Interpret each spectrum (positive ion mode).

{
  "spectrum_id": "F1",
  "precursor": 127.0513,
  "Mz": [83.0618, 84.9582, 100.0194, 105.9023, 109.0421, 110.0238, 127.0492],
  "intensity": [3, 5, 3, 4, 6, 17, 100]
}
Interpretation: Losses from the precursor: NH3 to 110.0238, CO2 to 83.0618. Fragments with one fitting formula: 110.0238 C5H4NO2+. Retention 0.6 min.

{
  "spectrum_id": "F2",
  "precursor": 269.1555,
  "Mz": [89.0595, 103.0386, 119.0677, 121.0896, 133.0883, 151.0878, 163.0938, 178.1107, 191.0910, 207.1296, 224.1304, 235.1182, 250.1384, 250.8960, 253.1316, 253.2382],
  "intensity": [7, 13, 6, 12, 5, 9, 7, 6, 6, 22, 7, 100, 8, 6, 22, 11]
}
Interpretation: Fragments with one fitting formula: 89.0595 C4H9O2+. Retention 2.0 min.

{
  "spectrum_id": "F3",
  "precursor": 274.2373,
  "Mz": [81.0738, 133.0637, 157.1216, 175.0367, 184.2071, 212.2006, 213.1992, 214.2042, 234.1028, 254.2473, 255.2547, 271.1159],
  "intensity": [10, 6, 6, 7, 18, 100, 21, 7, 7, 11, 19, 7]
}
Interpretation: Best ion formula, uncertain: C15H32NO3+. This scan alone may not settle the call. Estimated probability 0.68. Retention 5.3 min.
Peak formulas, by exact mass: 212.2006: C13H26NO+ (loss of C2H6O2) | 157.1216: C9H17O2+
Candidates for C15H31NO3 [M+H]+, with the chance of each: 28% N-[2-(2-hydroxyethoxy)ethyl]undecanamide, CCCCCCCCCCC(=O)NCCOCCO | 6% N-[3-(2-hydroxyethoxy)propyl]decanamide, CCCCCCCCCC(=O)NCCCOCCO | 66% something else

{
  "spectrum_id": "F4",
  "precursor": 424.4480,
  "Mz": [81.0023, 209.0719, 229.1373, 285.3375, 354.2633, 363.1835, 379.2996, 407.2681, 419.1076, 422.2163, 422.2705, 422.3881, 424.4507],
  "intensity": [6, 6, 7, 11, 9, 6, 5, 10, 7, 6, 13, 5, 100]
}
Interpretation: Best ion formula, uncertain: C28H58NO+. This scan alone may not settle the call. Retention 10.0 min.

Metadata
Sample origin: Homo sapiens
Instrument: maXis
Study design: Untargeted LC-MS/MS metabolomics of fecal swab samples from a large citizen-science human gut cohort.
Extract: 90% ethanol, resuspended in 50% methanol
Material: feces
Clinical group: healthy
Title: AmericanGut3K dataset
Keywords: Fecal
